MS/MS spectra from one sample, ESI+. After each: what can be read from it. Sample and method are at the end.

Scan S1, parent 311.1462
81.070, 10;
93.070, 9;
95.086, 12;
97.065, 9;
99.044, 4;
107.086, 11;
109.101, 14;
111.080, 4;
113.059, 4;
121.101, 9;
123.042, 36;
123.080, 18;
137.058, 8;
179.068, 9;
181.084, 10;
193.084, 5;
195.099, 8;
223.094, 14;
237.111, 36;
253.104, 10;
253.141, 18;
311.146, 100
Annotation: Likely formula C14H24O6 ([M+Na]+, ion C14H24NaO6+). A better scan would help confirm this. (p = 0.70). tR 740 s.
Assigned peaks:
311.146 C14H24NaO6+ (precursor)
253.141 C12H22NaO4+ (C2H2O2 lost)
253.104 C11H18NaO5+ (C3H6O lost)
237.111 C11H18NaO4+ (C3H6O2 lost)
223.094 C10H16NaO4+ (C4H8O2 lost)
195.099 C9H16NaO3+ (C5H8O3 lost)
193.084 C9H14NaO3+ (C5H10O3 lost)
181.084 C8H14NaO3+ (C6H10O3 lost)
179.068 C8H12NaO3+ (C6H12O3 lost)
137.058 C6H10NaO2+ (C8H14O4 lost)
123.080 C8H11O+ (C6H13NaO5 lost)
123.042 C5H8NaO2+ (C9H16O4 lost)
121.101 C9H13+ (C5H11NaO6 lost)
113.059 C6H9O2+ (C8H15NaO4 lost)
111.080 C7H11O+
109.101 C8H13+
107.086 C8H11+
99.044 C5H7O2+
97.065 C6H9O+
95.086 C7H11+
93.070 C7H9+
81.070 C6H9+

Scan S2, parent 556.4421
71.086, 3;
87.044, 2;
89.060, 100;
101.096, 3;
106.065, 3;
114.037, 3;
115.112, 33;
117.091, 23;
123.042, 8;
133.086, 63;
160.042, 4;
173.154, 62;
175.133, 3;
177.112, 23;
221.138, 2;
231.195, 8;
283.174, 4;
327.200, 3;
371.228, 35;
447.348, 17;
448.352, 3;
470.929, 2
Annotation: Likely formula C28H58O9 ([M+NH4]+, ion C28H62NO9+). Class: Organooxygen compounds. (p = 0.88). tR 761 s.
Possible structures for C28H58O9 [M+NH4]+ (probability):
Octaethylene glycol monododecyl ether, CCCCCCCCCCCCOCCOCCOCCOCCOCCOCCOCCOCCO 0.46
something else 0.54
Assigned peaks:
371.228 C16H35O9+ (C12H27N lost)
231.195 C13H27O3+
177.112 C8H17O4+
173.154 C10H21O2+
133.086 C6H13O3+
117.091 C6H13O2+
115.112 C7H15O+
89.060 C4H9O2+

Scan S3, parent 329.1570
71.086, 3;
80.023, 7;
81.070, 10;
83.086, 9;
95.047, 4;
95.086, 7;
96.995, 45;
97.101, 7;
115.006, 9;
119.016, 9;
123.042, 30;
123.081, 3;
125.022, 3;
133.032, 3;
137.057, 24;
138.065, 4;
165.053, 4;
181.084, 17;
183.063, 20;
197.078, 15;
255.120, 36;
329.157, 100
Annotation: Best ion formula, uncertain: C14H26NaO7+. Another ion of the same compound would help confirm this. (p = 0.71). tR 762 s.
Assigned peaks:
329.157 C14H26NaO7+ (precursor)
255.120 C11H20NaO5+ (C3H6O2 lost)
197.078 C8H14NaO4+ (C6H12O3 lost)
183.063 C7H12NaO4+ (C7H14O3 lost)
181.084 C8H14NaO3+ (C6H12O4 lost)
165.053 C7H10NaO3+ (C7H16O4 lost)
137.057 C6H10NaO2+ (C8H16O5 lost)
125.022 C4H6NaO3+
123.081 C8H11O+
123.042 C5H8NaO2+
97.101 C7H13+
95.086 C7H11+
95.047 C4H8NaO+
83.086 C6H11+
81.070 C6H9+
71.086 C5H11+

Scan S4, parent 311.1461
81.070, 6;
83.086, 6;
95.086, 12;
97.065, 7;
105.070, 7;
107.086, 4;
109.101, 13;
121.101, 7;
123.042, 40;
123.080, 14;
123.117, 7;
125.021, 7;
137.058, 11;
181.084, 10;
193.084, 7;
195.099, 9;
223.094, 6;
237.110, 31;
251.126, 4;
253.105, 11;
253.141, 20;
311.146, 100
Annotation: Likely formula C14H24O6 ([M+Na]+, ion C14H24NaO6+). (p = 0.76). tR 770 s.
Assigned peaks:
311.146 C14H24NaO6+ (precursor)
253.141 C12H22NaO4+ (C2H2O2 lost)
253.105 C11H18NaO5+ (C3H6O lost)
251.126 C12H20NaO4+ (C2H4O2 lost)
237.110 C11H18NaO4+ (C3H6O2 lost)
223.094 C10H16NaO4+ (C4H8O2 lost)
195.099 C9H16NaO3+ (C5H8O3 lost)
193.084 C9H14NaO3+ (C5H10O3 lost)
181.084 C8H14NaO3+ (C6H10O3 lost)
137.058 C6H10NaO2+ (C8H14O4 lost)
125.021 C4H6NaO3+ (C10H18O3 lost)
123.117 C9H15+ (C5H9NaO6 lost)
123.080 C8H11O+ (C6H13NaO5 lost)
123.042 C5H8NaO2+ (C9H16O4 lost)
121.101 C9H13+ (C5H11NaO6 lost)
109.101 C8H13+
107.086 C8H11+
105.070 C8H9+
97.065 C6H9O+
95.086 C7H11+
83.086 C6H11+
81.070 C6H9+

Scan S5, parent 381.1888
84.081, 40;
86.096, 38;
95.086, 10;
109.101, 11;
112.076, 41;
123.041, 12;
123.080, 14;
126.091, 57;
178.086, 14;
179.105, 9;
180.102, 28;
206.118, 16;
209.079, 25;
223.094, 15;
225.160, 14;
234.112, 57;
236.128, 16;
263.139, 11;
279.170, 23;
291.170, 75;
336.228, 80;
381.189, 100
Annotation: Low-mass fragments fit 126.091 C7H12NO+, 123.080 C8H11O+, 112.076 C6H10NO+, 109.101 C8H13+, 95.086 C7H11+, 86.096 C5H12N+, 84.081 C5H10N+. tR 776 s.

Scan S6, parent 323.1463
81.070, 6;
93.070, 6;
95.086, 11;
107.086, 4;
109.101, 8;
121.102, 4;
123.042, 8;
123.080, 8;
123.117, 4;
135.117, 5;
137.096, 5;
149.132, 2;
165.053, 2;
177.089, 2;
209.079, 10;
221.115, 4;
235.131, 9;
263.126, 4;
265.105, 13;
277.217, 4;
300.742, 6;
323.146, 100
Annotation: Likely formula C15H24O6 ([M+Na]+, ion C15H24NaO6+). (p = 0.80). tR 781 s.
Assigned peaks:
323.146 C15H24NaO6+ (precursor)
265.105 C12H18NaO5+ (C3H6O lost)
263.126 C13H20NaO4+ (C2H4O2 lost)
235.131 C12H20NaO3+ (C3H4O3 lost)
221.115 C11H18NaO3+ (C4H6O3 lost)
209.079 C9H14NaO4+ (C6H10O2 lost)
177.089 C9H14NaO2+ (C6H10O4 lost)
165.053 C7H10NaO3+ (C8H14O3 lost)
149.132 C11H17+ (C4H7NaO6 lost)
137.096 C9H13O+ (C6H11NaO5 lost)
135.117 C10H15+ (C5H9NaO6 lost)
123.117 C9H15+
123.080 C8H11O+
123.042 C5H8NaO2+
121.102 C9H13+
109.101 C8H13+
107.086 C8H11+
95.086 C7H11+
93.070 C7H9+
81.070 C6H9+

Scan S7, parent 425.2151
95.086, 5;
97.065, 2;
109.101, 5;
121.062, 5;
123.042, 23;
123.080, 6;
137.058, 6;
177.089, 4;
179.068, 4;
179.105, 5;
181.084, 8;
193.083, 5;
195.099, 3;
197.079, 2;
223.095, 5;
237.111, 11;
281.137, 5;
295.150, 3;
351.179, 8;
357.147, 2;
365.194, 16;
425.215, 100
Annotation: Likely formula C20H34O8 ([M+Na]+, ion C20H34NaO8+). (p = 0.85). tR 781 s.
Assigned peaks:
425.215 C20H34NaO8+ (precursor)
365.194 C18H30NaO6+ (C2H4O2 lost)
281.137 C13H22NaO5+ (C7H12O3 lost)
237.111 C13H17O4+ (C7H17NaO4 lost)
197.079 C8H14NaO4+
195.099 C9H16NaO3+
193.083 C9H14NaO3+
181.084 C8H14NaO3+
179.068 C8H12NaO3+
177.089 C9H14NaO2+
137.058 C6H10NaO2+
123.080 C8H11O+
123.042 C5H8NaO2+
121.062 C6H10NaO+
109.101 C8H13+
97.065 C6H9O+
95.086 C7H11+

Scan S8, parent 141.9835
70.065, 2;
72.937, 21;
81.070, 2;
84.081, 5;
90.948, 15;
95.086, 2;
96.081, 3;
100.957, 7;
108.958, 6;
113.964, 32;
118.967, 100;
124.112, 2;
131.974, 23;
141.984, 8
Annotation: Reads as inorganic or metal-containing ion. (p = 0.80). tR 786 s.

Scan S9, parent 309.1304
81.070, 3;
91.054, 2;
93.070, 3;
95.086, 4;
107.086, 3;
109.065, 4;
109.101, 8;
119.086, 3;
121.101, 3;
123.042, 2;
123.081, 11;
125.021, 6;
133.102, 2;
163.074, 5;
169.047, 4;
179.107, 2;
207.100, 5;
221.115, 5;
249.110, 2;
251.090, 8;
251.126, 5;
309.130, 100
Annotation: Best ion formula, uncertain: C14H22NaO6+. The call may need more than this one scan. (p = 0.67). tR 786 s.
Assigned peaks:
309.130 C14H22NaO6+ (precursor)
251.126 C12H20NaO4+ (C2H2O2 lost)
251.090 C11H16NaO5+ (C3H6O lost)
249.110 C12H18NaO4+ (C2H4O2 lost)
221.115 C11H18NaO3+ (C3H4O3 lost)
207.100 C10H16NaO3+ (C4H6O3 lost)
179.107 C11H15O2+ (C3H7NaO4 lost)
169.047 C6H10NaO4+ (C8H12O2 lost)
163.074 C8H12NaO2+ (C6H10O4 lost)
133.102 C10H13+ (C4H9NaO6 lost)
125.021 C4H6NaO3+ (C10H16O3 lost)
123.081 C8H11O+ (C6H11NaO5 lost)
123.042 C5H8NaO2+ (C9H14O4 lost)
121.101 C9H13+ (C5H9NaO6 lost)
119.086 C9H11+ (C5H11NaO6 lost)
109.101 C8H13+
109.065 C7H9O+
107.086 C8H11+
95.086 C7H11+
93.070 C7H9+
91.054 C7H7+
81.070 C6H9+

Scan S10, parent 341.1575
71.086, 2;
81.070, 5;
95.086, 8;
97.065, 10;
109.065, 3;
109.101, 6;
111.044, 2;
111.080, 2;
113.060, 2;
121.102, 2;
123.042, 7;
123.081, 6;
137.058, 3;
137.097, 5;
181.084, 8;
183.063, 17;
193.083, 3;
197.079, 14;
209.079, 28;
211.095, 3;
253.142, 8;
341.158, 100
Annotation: Best ion formula, uncertain: C15H26NaO7+. (p = 0.60). tR 787 s.
Assigned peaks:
341.158 C15H26NaO7+ (precursor)
211.095 C9H16NaO4+ (C6H10O3 lost)
209.079 C9H14NaO4+ (C6H12O3 lost)
197.079 C8H14NaO4+ (C7H12O3 lost)
193.083 C9H14NaO3+ (C6H12O4 lost)
183.063 C7H12NaO4+ (C8H14O3 lost)
181.084 C8H14NaO3+ (C7H12O4 lost)
137.097 C9H13O+
137.058 C6H10NaO2+
123.081 C8H11O+
123.042 C5H8NaO2+
121.102 C9H13+
113.060 C6H9O2+
111.080 C7H11O+
111.044 C6H7O2+
109.101 C8H13+
109.065 C7H9O+
97.065 C6H9O+
95.086 C7H11+
81.070 C6H9+
71.086 C5H11+

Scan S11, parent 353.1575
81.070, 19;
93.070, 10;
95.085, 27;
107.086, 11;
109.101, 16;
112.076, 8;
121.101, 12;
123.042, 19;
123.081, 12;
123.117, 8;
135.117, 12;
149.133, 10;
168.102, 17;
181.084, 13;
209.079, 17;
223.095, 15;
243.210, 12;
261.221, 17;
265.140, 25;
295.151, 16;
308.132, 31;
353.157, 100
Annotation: Low-mass fragments fit 149.133 C11H17+, 135.117 C10H15+, 123.117 C9H15+, 123.081 C8H11O+, 121.101 C9H13+, 112.076 C6H10NO+, 109.101 C8H13+, 107.086 C8H11+, 95.085 C7H11+, 93.070 C7H9+, 81.070 C6H9+. tR 791 s.

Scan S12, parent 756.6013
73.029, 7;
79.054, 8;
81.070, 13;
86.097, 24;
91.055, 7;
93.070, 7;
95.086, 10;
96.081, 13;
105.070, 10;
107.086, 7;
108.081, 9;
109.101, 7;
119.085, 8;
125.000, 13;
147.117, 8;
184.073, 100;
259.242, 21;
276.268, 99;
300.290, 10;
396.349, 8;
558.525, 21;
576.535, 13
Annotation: Tentatively the lipid SM 37:4;O2 (C42H79N2O6P, [M+NH4]+). (p = 0.58). tR 792 s.
Assigned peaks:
576.535 C37H70NO3+ (C5H13N2O3P lost)
558.525 C37H68NO2+ (C5H15N2O4P lost)
396.349 C24H46NO3+
300.290 C18H38NO2+
276.268 C19H34N+
259.242 C19H31+
184.073 C5H15NO4P+
147.117 C11H15+
125.000 C2H6O4P+
119.085 C9H11+
109.101 C8H13+
108.081 C7H10N+
107.086 C8H11+
105.070 C8H9+
96.081 C6H10N+
95.086 C7H11+
93.070 C7H9+
91.055 C7H7+
86.097 C5H12N+
81.070 C6H9+
79.054 C6H7+
73.029 C3H5O2+

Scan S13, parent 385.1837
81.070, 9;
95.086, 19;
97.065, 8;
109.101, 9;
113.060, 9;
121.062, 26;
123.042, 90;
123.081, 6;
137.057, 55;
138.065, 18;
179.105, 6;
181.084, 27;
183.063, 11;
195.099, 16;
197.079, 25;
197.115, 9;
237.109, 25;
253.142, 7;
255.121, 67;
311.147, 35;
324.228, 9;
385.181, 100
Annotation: Low-mass fragments fit 123.081 C8H11O+, 113.060 C6H9O2+, 109.101 C8H13+, 97.065 C6H9O+, 95.086 C7H11+, 81.070 C6H9+. tR 801 s.

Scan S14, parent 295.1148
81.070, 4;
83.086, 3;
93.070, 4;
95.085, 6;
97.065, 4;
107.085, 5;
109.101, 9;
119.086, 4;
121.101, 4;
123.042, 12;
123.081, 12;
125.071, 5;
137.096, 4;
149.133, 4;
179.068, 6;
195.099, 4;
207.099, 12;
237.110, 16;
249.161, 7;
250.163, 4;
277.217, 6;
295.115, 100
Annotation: Best ion formula, uncertain: C13H20NaO6+. (p = 0.82). tR 802 s.
Assigned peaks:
295.115 C13H20NaO6+ (precursor)
237.110 C11H18NaO4+ (C2H2O2 lost)
207.099 C10H16NaO3+ (C3H4O3 lost)
195.099 C9H16NaO3+ (C4H4O3 lost)
179.068 C8H12NaO3+ (C5H8O3 lost)
149.133 C11H17+ (C2H3NaO6 lost)
137.096 C9H13O+ (C4H7NaO5 lost)
123.081 C8H11O+ (C5H9NaO5 lost)
123.042 C5H8NaO2+ (C8H12O4 lost)
121.101 C9H13+ (C4H7NaO6 lost)
119.086 C9H11+ (C4H9NaO6 lost)
109.101 C8H13+ (C5H7NaO6 lost)
107.085 C8H11+ (C5H9NaO6 lost)
97.065 C6H9O+ (C7H11NaO5 lost)
95.085 C7H11+
93.070 C7H9+
83.086 C6H11+
81.070 C6H9+

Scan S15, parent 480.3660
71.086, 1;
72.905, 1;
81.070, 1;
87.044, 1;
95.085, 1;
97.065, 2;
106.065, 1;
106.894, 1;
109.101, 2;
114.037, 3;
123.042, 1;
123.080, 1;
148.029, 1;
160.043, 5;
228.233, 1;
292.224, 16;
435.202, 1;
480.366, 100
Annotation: Best ion formula, uncertain: C26H51NNaO5+. A better scan would help confirm this. (p = 0.69). tR 806 s.
Assigned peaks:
480.366 C26H51NNaO5+ (precursor)
292.224 C16H31NNaO2+ (C10H20O3 lost)
228.233 C14H30NO+
123.080 C8H11O+
123.042 C5H8NaO2+
109.101 C8H13+
106.065 C7H8N+
97.065 C6H9O+
95.085 C7H11+
87.044 C4H7O2+
81.070 C6H9+
71.086 C5H11+

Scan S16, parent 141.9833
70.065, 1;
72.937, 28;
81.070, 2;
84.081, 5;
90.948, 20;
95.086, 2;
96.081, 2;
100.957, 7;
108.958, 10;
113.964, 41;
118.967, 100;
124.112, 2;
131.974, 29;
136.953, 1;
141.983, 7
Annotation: Reads as inorganic or metal-containing ion. (p = 0.80). tR 813 s.

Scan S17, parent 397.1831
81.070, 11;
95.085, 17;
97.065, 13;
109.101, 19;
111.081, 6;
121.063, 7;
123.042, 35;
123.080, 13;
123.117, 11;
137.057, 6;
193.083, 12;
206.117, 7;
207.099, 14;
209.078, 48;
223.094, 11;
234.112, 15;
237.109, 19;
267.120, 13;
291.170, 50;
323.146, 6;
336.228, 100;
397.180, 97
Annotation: Low-mass fragments fit 123.117 C9H15+, 123.080 C8H11O+, 111.081 C7H11O+, 109.101 C8H13+, 97.065 C6H9O+, 95.085 C7H11+, 81.070 C6H9+. tR 818 s.

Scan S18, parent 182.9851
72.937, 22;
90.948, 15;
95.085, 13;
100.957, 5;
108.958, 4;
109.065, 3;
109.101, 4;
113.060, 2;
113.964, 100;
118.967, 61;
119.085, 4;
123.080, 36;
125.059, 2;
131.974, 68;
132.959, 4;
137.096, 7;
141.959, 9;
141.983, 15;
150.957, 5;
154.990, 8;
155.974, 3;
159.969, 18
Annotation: Reads as inorganic or metal-containing ion. (p = 0.80). tR 818 s.

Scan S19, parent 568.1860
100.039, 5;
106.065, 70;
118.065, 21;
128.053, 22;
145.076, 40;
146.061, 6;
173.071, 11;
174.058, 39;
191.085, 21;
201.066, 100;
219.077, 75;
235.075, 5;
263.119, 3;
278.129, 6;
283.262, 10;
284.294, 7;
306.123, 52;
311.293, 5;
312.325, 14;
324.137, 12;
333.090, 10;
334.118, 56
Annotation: Low-mass fragments fit 145.076 C9H9N2+, 118.065 C8H8N+, 106.065 C7H8N+, 100.039 C4H6NO2+. Formula candidates: C27H30N5O7S+ 0.09. tR 821 s.

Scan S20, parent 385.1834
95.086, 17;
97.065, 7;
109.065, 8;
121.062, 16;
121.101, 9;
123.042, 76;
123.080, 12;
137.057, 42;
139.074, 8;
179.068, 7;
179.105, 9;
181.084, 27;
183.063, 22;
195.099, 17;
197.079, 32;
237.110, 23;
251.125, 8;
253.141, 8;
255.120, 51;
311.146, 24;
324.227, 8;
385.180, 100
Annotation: Neutral losses: C5H8O4 to 253.141. Low-mass fragments fit 121.101 C9H13+, 109.065 C7H9O+, 97.065 C6H9O+, 95.086 C7H11+. Formula candidates: C17H30NaO8+ 0.30. tR 822 s.

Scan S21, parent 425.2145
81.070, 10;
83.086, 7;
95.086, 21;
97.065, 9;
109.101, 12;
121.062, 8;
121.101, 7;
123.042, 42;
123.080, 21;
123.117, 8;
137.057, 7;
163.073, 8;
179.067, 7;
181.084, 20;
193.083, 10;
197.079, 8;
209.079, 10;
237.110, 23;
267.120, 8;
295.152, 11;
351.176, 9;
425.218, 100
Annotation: Low-mass fragments fit 123.117 C9H15+, 123.080 C8H11O+, 121.101 C9H13+, 109.101 C8H13+, 97.065 C6H9O+, 95.086 C7H11+, 83.086 C6H11+, 81.070 C6H9+. Formula candidates: C20H34NaO8+ 0.29. tR 840 s.

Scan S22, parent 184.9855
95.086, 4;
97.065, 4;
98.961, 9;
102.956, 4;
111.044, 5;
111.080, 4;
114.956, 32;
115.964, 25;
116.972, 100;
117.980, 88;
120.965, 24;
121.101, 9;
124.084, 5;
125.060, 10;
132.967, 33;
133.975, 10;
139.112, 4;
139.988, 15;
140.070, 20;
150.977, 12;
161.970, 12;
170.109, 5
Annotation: Reads as inorganic or metal-containing ion. (p = 0.80). tR 854 s.

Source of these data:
Species: Penicillium
Instrument: Q Exactive
Preparation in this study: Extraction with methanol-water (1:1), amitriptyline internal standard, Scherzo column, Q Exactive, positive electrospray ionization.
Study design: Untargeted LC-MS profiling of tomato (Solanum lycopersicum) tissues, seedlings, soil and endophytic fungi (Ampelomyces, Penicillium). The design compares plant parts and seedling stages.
Material: fungal Filtrate
Extract: methanol-water (1:1)
Method: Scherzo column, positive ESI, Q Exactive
Title: Tomato Endophyte Positive Mode
